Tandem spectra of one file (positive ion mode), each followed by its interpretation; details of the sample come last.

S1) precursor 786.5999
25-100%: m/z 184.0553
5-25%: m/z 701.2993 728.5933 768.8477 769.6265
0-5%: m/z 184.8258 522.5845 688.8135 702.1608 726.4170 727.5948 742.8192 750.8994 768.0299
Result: Tentative composition C44H85NO8P+. Much of the strong signal is not assigned to this ion. Retention time: 79.1 min.

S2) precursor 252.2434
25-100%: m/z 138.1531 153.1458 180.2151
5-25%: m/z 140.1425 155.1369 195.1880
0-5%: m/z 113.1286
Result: Composition C15H30N3+; not identified further. This scan alone may not settle the call. Much of the strong signal is not assigned to this ion. Retention time: 78.3 min.

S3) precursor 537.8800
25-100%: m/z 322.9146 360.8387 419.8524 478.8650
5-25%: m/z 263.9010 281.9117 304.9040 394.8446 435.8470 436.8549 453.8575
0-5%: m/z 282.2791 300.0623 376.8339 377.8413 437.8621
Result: Reads as inorganic or metal-containing ion. Retention time: 77.9 min.

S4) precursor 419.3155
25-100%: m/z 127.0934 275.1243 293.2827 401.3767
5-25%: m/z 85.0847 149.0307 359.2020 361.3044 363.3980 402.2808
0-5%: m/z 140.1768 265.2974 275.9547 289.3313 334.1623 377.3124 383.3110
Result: Tentative composition C26H43O4+. This scan alone may not settle the call. Much of the strong signal is not assigned to this ion. Retention time: 78.6 min.

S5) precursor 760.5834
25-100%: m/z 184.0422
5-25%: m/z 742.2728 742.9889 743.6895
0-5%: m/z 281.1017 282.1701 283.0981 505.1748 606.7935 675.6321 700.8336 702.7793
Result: Composition C42H83NO8P+; not identified further. Retention time: 78.7 min.

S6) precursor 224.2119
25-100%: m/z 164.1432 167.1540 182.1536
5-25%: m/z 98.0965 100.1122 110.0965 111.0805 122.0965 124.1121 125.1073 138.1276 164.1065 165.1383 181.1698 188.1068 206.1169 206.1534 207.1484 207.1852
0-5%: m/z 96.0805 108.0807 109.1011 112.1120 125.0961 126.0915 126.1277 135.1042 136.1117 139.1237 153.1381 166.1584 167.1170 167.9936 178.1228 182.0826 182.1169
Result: C13H26N3+; most likely C13H25N3 as [M+H]+. No structure assigned. Retention time: 78.5 min.
Chance of each structure for C13H25N3 [M+H]+: CC(C)C1N2CC3(C)CN1CC(C)(C2)C3N: 11%; other: 89%
Fragment ions: m/z 98.0965 C6H12N+ (C7H14N2 lost); m/z 100.1122 C6H14N+ (C7H12N2 lost); m/z 110.0965 C7H12N+ (C6H14N2 lost); m/z 112.1120 C7H14N+ (C6H12N2 lost); m/z 122.0965 C8H12N+ (C5H14N2 lost); m/z 124.1121 C8H14N+ (C5H12N2 lost); m/z 125.1073 C7H13N2+ (C6H13N lost); m/z 138.1276 C9H16N+ (C4H10N2 lost); m/z 164.1432 C11H18N+ (C2H8N2 lost); m/z 165.1383 C10H17N2+ (C3H9N lost); m/z 167.1540 C10H19N2+ (C3H7N lost); m/z 181.1698 C11H21N2+ (C2H5N lost); m/z 207.1852 C13H23N2+ (NH3 lost)

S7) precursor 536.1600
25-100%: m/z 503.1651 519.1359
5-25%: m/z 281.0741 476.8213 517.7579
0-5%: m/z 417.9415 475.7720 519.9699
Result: Losses from the precursor: NH3 to 519.1359. Tentative formulas, best first: C21H30NO15+, score 0.35; C31H26N3O4S+, score 0.09. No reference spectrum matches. Retention time: 79.3 min.

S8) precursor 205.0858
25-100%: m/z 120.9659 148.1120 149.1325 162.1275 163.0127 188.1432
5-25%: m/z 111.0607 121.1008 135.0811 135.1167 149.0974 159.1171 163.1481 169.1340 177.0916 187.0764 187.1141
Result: Tentative composition C12H13O3+. The call may need more than this one scan. Retention time: 78.4 min.

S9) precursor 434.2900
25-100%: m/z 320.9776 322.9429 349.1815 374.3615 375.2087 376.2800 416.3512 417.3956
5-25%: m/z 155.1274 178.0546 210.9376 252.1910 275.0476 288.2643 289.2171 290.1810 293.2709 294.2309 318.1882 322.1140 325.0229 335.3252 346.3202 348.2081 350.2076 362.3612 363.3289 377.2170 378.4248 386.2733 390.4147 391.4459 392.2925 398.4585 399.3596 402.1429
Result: Tentative composition C25H40NO5+. This scan alone may not settle the call. Much of the strong signal is not assigned to this ion. Retention time: 79.2 min.

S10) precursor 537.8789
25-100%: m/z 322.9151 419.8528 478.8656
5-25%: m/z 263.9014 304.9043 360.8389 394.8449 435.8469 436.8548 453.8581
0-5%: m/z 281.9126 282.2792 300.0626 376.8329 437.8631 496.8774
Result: Reads as inorganic or metal-containing ion. Retention time: 79.0 min.

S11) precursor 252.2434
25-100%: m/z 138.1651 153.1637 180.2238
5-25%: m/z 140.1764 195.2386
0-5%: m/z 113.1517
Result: Composition C15H30N3+; not identified further. This scan alone may not settle the call. Much of the strong signal is not assigned to this ion. Retention time: 79.3 min.

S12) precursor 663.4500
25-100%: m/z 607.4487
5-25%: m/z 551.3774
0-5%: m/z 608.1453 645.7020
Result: Composition C42H64O4P+; not identified further. This scan alone may not settle the call. Much of the strong signal is not assigned to this ion. Retention time: 78.7 min.

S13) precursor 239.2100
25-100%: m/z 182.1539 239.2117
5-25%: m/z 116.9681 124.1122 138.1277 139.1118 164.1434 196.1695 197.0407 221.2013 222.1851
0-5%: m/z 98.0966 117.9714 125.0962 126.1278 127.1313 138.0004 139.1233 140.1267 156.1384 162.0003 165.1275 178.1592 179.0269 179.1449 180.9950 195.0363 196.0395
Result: C14H27N2O+; most likely C14H26N2O as [M+H]+. No structure assigned. Retention time: 79.0 min.
Fragment ions: m/z 98.0966 C6H12N+ (C8H15NO lost); m/z 124.1122 C8H14N+ (C6H13NO lost); m/z 125.0962 C8H13O+ (C6H14N2 lost); m/z 126.1278 C8H16N+ (C6H11NO lost); m/z 138.1277 C9H16N+ (C5H11NO lost); m/z 139.1118 C9H15O+ (C5H12N2 lost); m/z 164.1434 C11H18N+ (C3H9NO lost); m/z 178.1592 C12H20N+ (C2H7NO lost); m/z 182.1539 C11H20NO+ (C3H7N lost); m/z 196.1695 C12H22NO+ (C2H5N lost); m/z 221.2013 C14H25N2+ (H2O lost); m/z 222.1851 C14H24NO+ (NH3 lost); m/z 239.2117 C14H27N2O+ precursor

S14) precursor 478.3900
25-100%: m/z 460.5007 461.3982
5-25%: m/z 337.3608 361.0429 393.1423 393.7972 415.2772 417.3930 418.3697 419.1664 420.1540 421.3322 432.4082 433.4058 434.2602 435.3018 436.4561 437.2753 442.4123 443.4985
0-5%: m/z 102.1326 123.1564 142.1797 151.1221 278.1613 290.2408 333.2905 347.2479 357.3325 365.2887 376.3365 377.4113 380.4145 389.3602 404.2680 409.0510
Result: Tentative composition C29H52NO4+. This scan alone may not settle the call. Retention time: 78.6 min.

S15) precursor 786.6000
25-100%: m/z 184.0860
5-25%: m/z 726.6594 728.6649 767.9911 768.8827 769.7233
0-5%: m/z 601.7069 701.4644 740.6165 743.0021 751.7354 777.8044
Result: Tentative composition C44H85NO8P+. Class: Glycerophospholipids. Retention time: 78.1 min.

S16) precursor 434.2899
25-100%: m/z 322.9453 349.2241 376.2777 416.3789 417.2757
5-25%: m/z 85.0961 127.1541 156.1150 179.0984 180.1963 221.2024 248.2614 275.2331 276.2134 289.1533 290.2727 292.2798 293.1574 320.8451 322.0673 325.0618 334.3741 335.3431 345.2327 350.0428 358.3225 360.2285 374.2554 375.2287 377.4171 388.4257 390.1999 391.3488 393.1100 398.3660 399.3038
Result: Tentative composition C25H40NO5+. This scan alone may not settle the call. Much of the strong signal is not assigned to this ion. Retention time: 78.3 min.

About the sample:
Sample origin: Homo sapiens
MS platform: LTQ Orbitrap Velos
Preparation in this study: MPLEx chloroform/methanol extraction; lipid (organic) phase analysed by LC-MS/MS on LTQ Orbitrap Velos, positive mode, HSS T3 column.
Sample metadata: extract: MPLEx chloroform/methanol, organic phase; method: lipidomics, positive mode, LTQ Orbitrap Velos, HSS T3 column; treatment: mock infection; time: 36 h; material: primary human airway epithelial cells
Study: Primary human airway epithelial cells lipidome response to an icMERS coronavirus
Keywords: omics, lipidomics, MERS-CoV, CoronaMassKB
